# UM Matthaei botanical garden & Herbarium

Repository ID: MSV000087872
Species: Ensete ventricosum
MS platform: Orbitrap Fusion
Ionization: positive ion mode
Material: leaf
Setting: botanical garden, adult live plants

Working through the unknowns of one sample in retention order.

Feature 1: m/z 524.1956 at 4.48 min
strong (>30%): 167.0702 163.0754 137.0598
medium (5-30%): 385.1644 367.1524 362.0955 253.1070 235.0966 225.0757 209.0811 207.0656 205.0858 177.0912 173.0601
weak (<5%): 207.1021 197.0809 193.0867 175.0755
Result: Candidate ion formulas, none certain: C25H34NO9S+ (score 0.19, explains 100%).

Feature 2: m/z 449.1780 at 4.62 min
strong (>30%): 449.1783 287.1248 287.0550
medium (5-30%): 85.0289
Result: Likely formula C21H30O9 ([M+Na]+, ion C21H30NaO9+).

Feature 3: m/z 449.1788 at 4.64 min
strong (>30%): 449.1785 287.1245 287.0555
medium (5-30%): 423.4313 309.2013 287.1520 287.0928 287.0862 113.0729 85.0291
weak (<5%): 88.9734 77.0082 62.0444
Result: Best ion formula, uncertain: C21H30NaO9+. This scan alone may not settle the call.
Fragment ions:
  85.0291 C4H5O2+
  287.1245 C15H20NaO4+
  449.1785 C21H30NaO9+ precursor

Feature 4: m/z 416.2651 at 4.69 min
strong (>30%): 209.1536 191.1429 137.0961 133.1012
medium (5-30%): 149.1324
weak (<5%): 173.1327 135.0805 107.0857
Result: Likely formula C21H34O7 ([M+NH4]+, ion C21H38NO7+).
Fragment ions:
  133.1012 C10H13+
  137.0961 C9H13O+
  149.1324 C11H17+
  173.1327 C13H17+
  191.1429 C13H19O+
  209.1536 C13H21O2+

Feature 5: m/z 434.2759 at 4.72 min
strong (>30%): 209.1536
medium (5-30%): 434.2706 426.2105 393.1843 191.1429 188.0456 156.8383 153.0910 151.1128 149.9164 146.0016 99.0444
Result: Likely formula C21H36O8 ([M+NH4]+, ion C21H40NO8+).
Fragment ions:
  99.0444 C5H7O2+
  151.1128 C10H15O+
  153.0910 C9H13O2+
  191.1429 C13H19O+
  209.1536 C13H21O2+
  434.2706 C21H40NO8+ precursor

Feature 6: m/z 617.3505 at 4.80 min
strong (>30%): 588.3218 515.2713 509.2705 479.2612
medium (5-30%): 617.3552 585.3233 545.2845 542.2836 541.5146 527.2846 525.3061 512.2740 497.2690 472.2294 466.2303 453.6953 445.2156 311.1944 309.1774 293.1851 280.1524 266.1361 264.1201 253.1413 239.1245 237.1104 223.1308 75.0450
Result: Precursor loses CH4O to 585.3233. By mass alone: 75.0450 C3H7O2+.

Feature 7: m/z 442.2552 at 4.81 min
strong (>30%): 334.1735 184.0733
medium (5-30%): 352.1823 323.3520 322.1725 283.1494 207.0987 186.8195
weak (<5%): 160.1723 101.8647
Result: Tentatively the lipid LPC 11:0;O (C19H40NO8P, [M+H]+). This scan alone may not settle the call.
Fragment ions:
  184.0733 C5H15NO4P+

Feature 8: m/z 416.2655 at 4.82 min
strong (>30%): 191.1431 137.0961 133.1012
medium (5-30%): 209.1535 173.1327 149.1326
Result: Likely formula C21H34O7 ([M+NH4]+, ion C21H38NO7+).
Fragment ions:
  133.1012 C10H13+
  137.0961 C9H13O+
  149.1326 C11H17+
  173.1327 C13H17+
  191.1431 C13H19O+
  209.1535 C13H21O2+
